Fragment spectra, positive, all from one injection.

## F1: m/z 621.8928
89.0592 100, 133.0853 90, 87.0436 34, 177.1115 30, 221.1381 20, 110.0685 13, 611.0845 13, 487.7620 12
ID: Formula: undetermined. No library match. The spectrum may be mixed. Elutes at 1.5 min. CE 35.

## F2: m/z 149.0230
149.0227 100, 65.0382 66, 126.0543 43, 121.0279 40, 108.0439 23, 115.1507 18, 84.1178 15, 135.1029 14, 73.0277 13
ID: Composition C8H5O3+; not identified further. Elutes at 1.5 min. CE 35.

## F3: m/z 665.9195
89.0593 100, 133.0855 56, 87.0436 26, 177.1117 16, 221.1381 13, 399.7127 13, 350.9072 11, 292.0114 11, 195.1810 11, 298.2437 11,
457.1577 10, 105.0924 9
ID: Formula: undetermined. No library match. The spectrum may be mixed. Elutes at 1.5 min. CE 35.

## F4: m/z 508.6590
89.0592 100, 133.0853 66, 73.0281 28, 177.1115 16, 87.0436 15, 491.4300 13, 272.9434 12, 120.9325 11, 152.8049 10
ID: Formula: undetermined. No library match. The spectrum may be mixed. Elutes at 1.5 min. CE 35.

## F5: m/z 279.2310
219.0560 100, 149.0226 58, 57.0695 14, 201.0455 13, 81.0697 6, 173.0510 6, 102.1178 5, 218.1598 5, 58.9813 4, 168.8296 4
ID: Composition C18H31O2+; not identified further. A better scan would help confirm this. Some main peaks are unassigned, so the spectrum may be mixed. The spectrum may be mixed. Elutes at 1.5 min. CE 35.

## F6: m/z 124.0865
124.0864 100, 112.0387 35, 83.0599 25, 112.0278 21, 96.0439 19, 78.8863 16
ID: Composition C6H10N3+; not identified further. A better scan would help confirm this. The spectrum may be mixed. Elutes at 1.5 min. CE 35.

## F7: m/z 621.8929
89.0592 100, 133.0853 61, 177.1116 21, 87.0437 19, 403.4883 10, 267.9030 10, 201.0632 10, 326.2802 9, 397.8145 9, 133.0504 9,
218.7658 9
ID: Formula: undetermined. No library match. The spectrum may be mixed. Elutes at 1.5 min. CE 35.

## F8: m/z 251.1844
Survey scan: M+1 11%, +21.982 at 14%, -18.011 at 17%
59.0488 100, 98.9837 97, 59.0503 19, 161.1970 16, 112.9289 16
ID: Best ion formula, uncertain: C12H27O5+. A better scan would help confirm this. Some main peaks are unassigned, so the spectrum may be mixed. Elutes at 1.5 min. CE 35.

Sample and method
Sample origin: Homo sapiens
Acquired on: Obitrap ID-X Tribrid
Decomposition stage: Fresh
Time: 2-10 days (fresh, pre-placement)
Clinical group: deceased body donor
Material: tibial bone
Method: HILIC, positive ESI, metabolomics
Title: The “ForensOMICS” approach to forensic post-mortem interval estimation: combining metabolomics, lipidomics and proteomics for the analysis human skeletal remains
